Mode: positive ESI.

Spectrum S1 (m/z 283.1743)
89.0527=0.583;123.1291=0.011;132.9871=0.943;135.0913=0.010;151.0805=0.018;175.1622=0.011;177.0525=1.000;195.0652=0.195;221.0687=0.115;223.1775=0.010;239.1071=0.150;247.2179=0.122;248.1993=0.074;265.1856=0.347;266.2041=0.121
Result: The ion is C12H27O7+. A better scan would help confirm this. Some main peaks are unassigned, so the spectrum may be mixed. Retention time: 3.1 min.

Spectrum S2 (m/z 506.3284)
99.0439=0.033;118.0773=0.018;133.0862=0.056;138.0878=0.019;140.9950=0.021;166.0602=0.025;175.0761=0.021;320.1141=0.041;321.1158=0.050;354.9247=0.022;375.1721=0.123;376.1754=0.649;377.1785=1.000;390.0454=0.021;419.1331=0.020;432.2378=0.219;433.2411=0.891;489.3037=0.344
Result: Mass differences fit NH3 to 489.3037. Small ions: 133.0862 C6H13O3+. Retention time: 3.2 min.

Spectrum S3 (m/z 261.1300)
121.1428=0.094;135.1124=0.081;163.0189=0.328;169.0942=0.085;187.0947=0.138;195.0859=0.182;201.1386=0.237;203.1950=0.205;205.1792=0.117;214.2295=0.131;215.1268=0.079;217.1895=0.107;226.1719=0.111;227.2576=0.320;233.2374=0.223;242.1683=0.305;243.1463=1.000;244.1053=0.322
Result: Best ion formula, uncertain: C10H22NaO6+. This ion alone may not settle the call. Some main peaks are unassigned, so the spectrum may be mixed. Retention time: 3.3 min.

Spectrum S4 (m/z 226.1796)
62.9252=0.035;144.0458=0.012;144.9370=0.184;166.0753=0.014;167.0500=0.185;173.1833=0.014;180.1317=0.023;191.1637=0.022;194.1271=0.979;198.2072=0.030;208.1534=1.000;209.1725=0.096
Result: Best ion formula, uncertain: C13H24NO2+. Some main peaks are unassigned, so the spectrum may be mixed. Retention time: 3.3 min.

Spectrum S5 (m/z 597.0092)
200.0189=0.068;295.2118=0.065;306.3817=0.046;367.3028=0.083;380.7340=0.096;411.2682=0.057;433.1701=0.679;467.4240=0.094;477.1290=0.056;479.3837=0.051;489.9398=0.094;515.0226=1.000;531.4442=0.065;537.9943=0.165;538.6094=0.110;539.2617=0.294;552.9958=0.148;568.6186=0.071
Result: Reads as salt cluster ion (C14H21O14Na8+). A better scan would help confirm this. Retention time: 3.4 min.

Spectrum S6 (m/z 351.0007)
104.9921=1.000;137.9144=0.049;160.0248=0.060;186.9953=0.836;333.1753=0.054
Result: Reads as salt cluster ion (C8H12O8Na5+). A better scan would help confirm this. Retention time: 3.4 min.

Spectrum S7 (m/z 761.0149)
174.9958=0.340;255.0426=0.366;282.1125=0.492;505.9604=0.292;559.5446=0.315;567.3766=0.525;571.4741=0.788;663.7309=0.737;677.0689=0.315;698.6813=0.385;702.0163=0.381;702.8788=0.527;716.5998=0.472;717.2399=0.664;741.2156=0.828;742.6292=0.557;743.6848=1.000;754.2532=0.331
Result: Reads as salt cluster ion (C18H27O18Na10+). A better scan would help confirm this. Retention time: 3.4 min.

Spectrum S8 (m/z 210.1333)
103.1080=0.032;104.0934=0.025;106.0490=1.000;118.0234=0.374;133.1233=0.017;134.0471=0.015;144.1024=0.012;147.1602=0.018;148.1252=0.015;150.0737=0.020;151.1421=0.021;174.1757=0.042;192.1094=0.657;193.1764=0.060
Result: Best ion formula, uncertain: C8H20NO5+. A better scan would help confirm this. Some main peaks are unassigned, so the spectrum may be mixed. Retention time: 3.4 min.

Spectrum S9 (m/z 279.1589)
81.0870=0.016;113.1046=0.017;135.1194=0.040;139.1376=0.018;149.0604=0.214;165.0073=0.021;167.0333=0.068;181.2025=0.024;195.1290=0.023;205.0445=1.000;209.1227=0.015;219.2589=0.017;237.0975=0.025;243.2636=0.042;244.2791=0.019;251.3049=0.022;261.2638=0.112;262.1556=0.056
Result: Best ion formula, uncertain: C16H23O4+. A better scan would help confirm this. Some main peaks are unassigned, so the spectrum may be mixed. Retention time: 3.6 min.

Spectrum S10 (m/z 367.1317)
90.0548=0.017;91.0539=0.023;114.0371=0.051 (C5H8NS+);116.0706=0.063 (C5H10NO2+);160.0428=1.000 (C6H10NO2S+ from *C1NC(C(=O)O)C(C)(C)S1);172.0429=0.023;176.0708=0.070 (C10H10NO2+ (loss of C7H13NO3S));200.0378=0.073 (C8H10NO3S+ (loss of C9H13NO2));202.0322=0.016;203.0817=0.052 (C11H11N2O2+ (loss of C6H12O3S));208.0971=0.081 (C11H14NO3+ from *C(NC(=O)Cc1ccccc1)C(=O)OC);217.0644=0.484;220.0429=0.175 (C11H10NO2S+ (loss of C6H13NO3));232.0640=0.056 (C9H14NO4S+ from *C(C(=O)OC)C1NC(C(=O)O)C(C)(C)S1);234.0586=0.084 (C12H12NO2S+ (loss of C5H11NO3));317.0954=0.060 (C16H17N2O3S+ (loss of CH6O2));335.1063=0.273 (C16H19N2O4S+ (loss of CH4O));367.1328=0.042 (precursor)
Result: Likely COC(=O)C(NC(=O)Cc1ccccc1)C1NC(C(=O)O)C(C)(C)S1 (C17H22N2O5S, [M+H]+). Class: Carboxylic acids and derivatives. Retention time: 3.7 min.
Ranked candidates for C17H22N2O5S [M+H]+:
- COC(=O)C(NC(=O)Cc1ccccc1)C1NC(C(=O)O)C(C)(C)S1: 0.72
- not listed: 0.28

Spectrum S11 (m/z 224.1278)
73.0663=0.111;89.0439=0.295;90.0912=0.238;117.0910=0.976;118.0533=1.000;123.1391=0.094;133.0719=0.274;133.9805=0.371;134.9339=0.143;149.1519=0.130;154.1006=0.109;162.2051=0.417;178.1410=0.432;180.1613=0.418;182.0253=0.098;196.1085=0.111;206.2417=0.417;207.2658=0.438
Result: Best ion formula, uncertain: C12H18NO3+. A better scan would help confirm this. Some main peaks are unassigned, so the spectrum may be mixed. Retention time: 3.8 min.

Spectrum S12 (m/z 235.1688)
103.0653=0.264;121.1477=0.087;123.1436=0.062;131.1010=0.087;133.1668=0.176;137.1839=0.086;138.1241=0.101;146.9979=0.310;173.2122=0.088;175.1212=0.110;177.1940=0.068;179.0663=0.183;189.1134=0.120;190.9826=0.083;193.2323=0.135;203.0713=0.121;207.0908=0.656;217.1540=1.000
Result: The ion is C15H23O2+. A better scan would help confirm this. Some main peaks are unassigned, so the spectrum may be mixed. Retention time: 3.8 min.

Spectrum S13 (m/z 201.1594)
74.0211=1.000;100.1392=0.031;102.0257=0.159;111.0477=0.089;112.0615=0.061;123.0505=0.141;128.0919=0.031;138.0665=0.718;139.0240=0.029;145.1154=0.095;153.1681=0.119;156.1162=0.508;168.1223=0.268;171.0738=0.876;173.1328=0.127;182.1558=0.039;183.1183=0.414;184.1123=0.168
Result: Unassigned. Retention time: 3.9 min.

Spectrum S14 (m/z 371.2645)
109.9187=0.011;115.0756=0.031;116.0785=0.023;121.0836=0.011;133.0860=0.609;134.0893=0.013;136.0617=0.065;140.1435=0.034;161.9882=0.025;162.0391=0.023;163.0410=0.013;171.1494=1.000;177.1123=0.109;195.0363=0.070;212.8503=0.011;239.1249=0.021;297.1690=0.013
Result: Small ions: 171.1494 C9H19N2O+, 136.0617 C5H6N5+, 133.0860 C6H13O3+. Candidate ion formulas, none certain: C18H35N4O4+, score 0.19. Retention time: 3.9 min.

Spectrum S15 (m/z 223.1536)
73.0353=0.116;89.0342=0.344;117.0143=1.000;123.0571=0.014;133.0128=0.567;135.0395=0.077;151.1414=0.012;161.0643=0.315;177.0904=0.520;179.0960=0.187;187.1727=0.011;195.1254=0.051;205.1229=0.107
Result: The ion is C10H23O5+. A better scan would help confirm this. Some main peaks are unassigned, so the spectrum may be mixed. Retention time: 3.9 min.

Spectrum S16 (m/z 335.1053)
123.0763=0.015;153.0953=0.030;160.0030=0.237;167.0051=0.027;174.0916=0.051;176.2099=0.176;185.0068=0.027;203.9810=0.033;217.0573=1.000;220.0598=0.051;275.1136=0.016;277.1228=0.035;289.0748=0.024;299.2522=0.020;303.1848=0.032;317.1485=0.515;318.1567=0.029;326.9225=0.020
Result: The ion is C16H19N2O4S+. A better scan would help confirm this. Retention time: 3.9 min.

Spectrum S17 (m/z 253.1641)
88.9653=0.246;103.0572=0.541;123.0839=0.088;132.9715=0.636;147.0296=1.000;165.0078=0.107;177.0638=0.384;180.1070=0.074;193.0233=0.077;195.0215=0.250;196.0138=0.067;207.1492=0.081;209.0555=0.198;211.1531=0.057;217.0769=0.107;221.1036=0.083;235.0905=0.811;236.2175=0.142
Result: The ion is C11H25O6+. A better scan would help confirm this. Some main peaks are unassigned, so the spectrum may be mixed. Retention time: 4.0 min.

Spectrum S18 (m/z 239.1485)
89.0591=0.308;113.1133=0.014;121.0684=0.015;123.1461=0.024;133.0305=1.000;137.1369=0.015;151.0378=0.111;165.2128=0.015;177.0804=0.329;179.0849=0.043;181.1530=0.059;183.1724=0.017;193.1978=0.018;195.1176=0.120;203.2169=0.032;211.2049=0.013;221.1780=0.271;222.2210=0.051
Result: The ion is C10H23O6+. A better scan would help confirm this. Some main peaks are unassigned, so the spectrum may be mixed. Retention time: 4.0 min.

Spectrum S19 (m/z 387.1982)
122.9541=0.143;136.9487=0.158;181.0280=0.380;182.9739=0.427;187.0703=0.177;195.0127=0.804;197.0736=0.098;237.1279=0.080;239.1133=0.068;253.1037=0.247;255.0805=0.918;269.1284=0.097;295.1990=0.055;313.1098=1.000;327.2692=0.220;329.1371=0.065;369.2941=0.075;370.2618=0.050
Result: Best ion formula, uncertain: C17H32NaO8+. A better scan would help confirm this. Some main peaks are unassigned, so the spectrum may be mixed. Retention time: 4.0 min.

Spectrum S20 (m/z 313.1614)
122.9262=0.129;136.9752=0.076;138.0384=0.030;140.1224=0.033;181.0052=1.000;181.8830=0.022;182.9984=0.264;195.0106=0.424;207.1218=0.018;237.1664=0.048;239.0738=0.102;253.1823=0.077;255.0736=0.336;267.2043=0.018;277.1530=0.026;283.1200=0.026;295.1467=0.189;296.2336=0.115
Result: Best ion formula, uncertain: C14H26NaO6+. A better scan would help confirm this. Some main peaks are unassigned, so the spectrum may be mixed. Retention time: 4.1 min.

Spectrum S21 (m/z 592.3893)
92.9860=0.020;99.0802=0.211 (C6H11O+);126.0246=0.023;131.0702=0.045 (C6H11O3+);133.0859=1.000 (C6H13O3+);143.1065=0.197 (C8H15O2+);151.0968=0.034;177.1122=0.221 (C8H17O4+);187.1330=0.167 (C10H19O3+);195.1218=0.041;198.7643=0.020;221.1391=0.030;231.1589=0.070 (C12H23O4+);235.7787=0.021;239.1527=0.022;293.1961=0.023;478.3010=0.021;578.7262=0.022
Result: Best ion formula, uncertain: C26H58NO13+. Retention time: 4.1 min.
Ranked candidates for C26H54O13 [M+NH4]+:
- OCCOCCOCCOCCOCCOCCCCOCCOCCOCCOCCOCCOCCO: 0.13
- not listed: 0.87

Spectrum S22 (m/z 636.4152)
99.0801=0.145 (C6H11O+);112.1132=0.030;133.0860=1.000 (C6H13O3+);143.1069=0.119 (C8H15O2+);151.0972=0.031;177.1121=0.218 (C8H17O4+);185.0176=0.027;187.1329=0.149 (C10H19O3+);195.1255=0.031;195.9689=0.028;213.0281=0.029;231.1600=0.040 (C12H23O4+);315.2513=0.028;433.4881=0.025;477.0583=0.025;559.1339=0.026;559.7520=0.026;622.6881=0.030
Result: Best ion formula, uncertain: C28H62NO14+. Retention time: 4.2 min.
Ranked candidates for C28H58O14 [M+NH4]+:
- OCCOCCOCCOCCOCCOCCOCCCCOCCOCCOCCOCCOCCOCCO (in silico): 0.08
- OCCOCCOCCOCCOCCOCCCCOCCOCCOCCOCCOCCOCCOCCO (in silico): 0.03
- not listed: 0.89

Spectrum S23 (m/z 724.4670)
91.0837=0.016;99.0804=0.126 (C6H11O+);131.0705=0.068 (C6H11O3+);133.0859=1.000 (C6H13O3+);143.1069=0.097 (C8H15O2+);149.9962=0.017;163.9058=0.017;175.0965=0.040 (C8H15O4+);177.1121=0.220 (C8H17O4+);187.1333=0.069 (C10H19O3+);195.1234=0.043 (C8H19O5+);207.2599=0.018;221.1395=0.030;231.1593=0.024;239.1506=0.022;271.1509=0.016;447.0607=0.016;556.5531=0.018
Result: Best ion formula, uncertain: C32H70NO16+. Retention time: 4.2 min.
Ranked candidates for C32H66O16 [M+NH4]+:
- OCCOCCOCCOCCOCCOCCOCCOCCCCOCCOCCOCCOCCOCCOCCOCCO (in silico): 0.16
- not listed: 0.84

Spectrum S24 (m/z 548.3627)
99.0800=0.184 (C6H11O+);110.0333=0.053;114.0522=0.055;133.0858=1.000 (C6H13O3+);143.1063=0.258 (C8H15O2+);148.0959=0.048;177.1117=0.236 (C8H17O4+);187.1333=0.159 (C10H19O3+);195.1233=0.061 (C8H19O5+);208.8373=0.050;231.1588=0.056 (C12H23O4+);261.8392=0.052;281.2170=0.051;311.1940=0.050;456.1698=0.046
Result: Likely formula C24H50O12 ([M+NH4]+, ion C24H54NO12+). Class: Organooxygen compounds. Retention time: 4.2 min.

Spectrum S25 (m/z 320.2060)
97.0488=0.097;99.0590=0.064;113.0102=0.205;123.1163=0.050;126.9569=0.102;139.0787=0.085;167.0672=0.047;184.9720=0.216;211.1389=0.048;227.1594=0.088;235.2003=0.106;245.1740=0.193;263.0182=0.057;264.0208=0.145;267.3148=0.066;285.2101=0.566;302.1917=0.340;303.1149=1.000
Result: Best ion formula, uncertain: C15H30NO6+. A better scan would help confirm this. Some main peaks are unassigned, so the spectrum may be mixed. Retention time: 4.4 min.

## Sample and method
Organism or sample type: Homo sapiens
Instrument: LTQ Orbitrap Velos
Time: 12 hours
Material: Calu-3 2B4 cells
Treatment: icMERS-CoV infection
Method: lipidomics, positive mode
Dataset: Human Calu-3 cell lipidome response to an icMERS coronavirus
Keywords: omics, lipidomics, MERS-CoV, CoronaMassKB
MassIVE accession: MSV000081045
